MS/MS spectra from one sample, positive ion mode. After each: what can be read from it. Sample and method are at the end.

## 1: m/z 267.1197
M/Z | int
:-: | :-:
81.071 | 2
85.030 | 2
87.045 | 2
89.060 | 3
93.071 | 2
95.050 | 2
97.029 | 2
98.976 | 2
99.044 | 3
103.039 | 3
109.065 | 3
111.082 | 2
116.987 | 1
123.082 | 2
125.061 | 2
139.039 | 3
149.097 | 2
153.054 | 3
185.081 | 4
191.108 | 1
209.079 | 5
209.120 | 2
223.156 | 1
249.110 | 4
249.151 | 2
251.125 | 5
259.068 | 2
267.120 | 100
Losses from the precursor: H2O to 249.110. Ion formula probably C12H20NaO5+. A better scan would help confirm this. It comes off at 1.6 min.

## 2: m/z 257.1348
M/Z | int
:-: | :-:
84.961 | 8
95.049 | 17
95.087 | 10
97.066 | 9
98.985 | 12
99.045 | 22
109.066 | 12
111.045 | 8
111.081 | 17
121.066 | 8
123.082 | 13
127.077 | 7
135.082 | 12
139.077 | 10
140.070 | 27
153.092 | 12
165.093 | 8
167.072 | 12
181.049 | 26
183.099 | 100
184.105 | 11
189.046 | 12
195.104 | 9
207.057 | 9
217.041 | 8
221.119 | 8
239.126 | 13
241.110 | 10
No confident formula. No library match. It comes off at 1.5 min.

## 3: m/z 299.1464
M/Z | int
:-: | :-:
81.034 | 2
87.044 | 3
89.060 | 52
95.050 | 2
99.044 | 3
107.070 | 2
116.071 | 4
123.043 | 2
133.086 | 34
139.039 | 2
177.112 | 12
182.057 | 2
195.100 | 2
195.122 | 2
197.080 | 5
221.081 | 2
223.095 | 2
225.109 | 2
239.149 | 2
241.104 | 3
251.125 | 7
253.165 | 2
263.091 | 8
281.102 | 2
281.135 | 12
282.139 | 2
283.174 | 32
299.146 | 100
By mass alone: 133.086 C6H13O3+, 116.071 C5H10NO2+, 89.060 C4H9O2+, 87.044 C4H7O2+. Possible markers: 133.086 (polyethylene glycol unit), 89.060 (polyethylene glycol unit). No confident formula. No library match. It comes off at 1.7 min.

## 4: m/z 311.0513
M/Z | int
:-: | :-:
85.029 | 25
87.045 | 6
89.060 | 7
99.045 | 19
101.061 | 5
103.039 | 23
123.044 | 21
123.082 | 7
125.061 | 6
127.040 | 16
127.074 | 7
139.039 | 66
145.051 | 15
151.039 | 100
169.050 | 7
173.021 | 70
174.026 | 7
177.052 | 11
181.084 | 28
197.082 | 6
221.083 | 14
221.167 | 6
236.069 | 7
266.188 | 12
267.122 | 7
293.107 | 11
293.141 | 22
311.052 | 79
By mass alone: 145.051 C7H5N4+, 139.039 C7H7O3+, 123.044 C7H7O2+, 103.039 C4H7O3+, 85.029 C4H5O2+. No confident formula. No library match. It comes off at 1.6 min.

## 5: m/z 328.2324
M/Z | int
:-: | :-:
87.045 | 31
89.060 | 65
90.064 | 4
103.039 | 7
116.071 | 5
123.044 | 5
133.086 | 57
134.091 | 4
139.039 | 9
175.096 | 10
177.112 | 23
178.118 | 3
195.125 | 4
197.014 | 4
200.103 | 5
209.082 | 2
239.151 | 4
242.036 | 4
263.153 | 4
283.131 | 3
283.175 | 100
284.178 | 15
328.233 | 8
Losses from the precursor: C2H7N to 283.175. C14H34NO7+; most likely C14H30O7 as [M+NH4]+. No structure assigned. Class: Organooxygen compounds. Confidence 0.76. It comes off at 1.7 min.
Structure candidates for C14H30O7 [M+NH4]+, most likely first: CCOCCOCCOCCOCCOCCOCCO, p=0.30; 2-[2-[2-[2-(2,2-diethoxyethoxy)ethoxy]ethoxy]ethoxy]ethanol, CCOC(COCCOCCOCCOCCO)OCC, p=0.03; none of these, p=0.67

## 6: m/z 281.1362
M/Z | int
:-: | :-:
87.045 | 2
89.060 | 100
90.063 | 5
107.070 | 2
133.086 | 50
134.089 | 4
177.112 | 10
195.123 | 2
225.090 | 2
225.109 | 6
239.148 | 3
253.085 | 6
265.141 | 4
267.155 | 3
By mass alone: 133.086 C6H13O3+, 89.060 C4H9O2+. Possible markers: 133.086 (polyethylene glycol unit), 89.060 (polyethylene glycol unit). No confident formula. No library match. It comes off at 1.6 min.

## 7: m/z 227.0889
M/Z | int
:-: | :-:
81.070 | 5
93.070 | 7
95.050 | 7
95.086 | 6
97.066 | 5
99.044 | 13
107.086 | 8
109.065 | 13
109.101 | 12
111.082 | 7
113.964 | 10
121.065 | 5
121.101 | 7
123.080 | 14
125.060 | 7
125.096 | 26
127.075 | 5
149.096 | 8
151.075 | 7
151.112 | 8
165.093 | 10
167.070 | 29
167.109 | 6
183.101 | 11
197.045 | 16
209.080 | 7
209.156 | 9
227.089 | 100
Composition C9H16NaO5+; not identified further. Another ion of the same compound would help confirm this. It comes off at 1.6 min.

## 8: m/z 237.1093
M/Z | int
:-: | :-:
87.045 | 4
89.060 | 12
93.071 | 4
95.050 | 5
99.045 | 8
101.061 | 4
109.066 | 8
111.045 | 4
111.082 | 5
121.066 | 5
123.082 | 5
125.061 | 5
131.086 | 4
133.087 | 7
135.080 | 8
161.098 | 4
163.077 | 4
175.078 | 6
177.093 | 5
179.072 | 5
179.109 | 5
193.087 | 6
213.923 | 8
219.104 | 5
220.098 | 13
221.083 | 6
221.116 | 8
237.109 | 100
Ion formula probably C11H18NaO4+. A better scan would help confirm this. It comes off at 1.6 min.

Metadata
Source given for the study: environmental samples
Instrument: Q Exactive
Preparation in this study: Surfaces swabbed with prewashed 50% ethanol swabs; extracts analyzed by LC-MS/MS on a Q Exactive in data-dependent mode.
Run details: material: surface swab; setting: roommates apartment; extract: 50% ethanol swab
Dataset: MS Human Habitat Group 4
MassIVE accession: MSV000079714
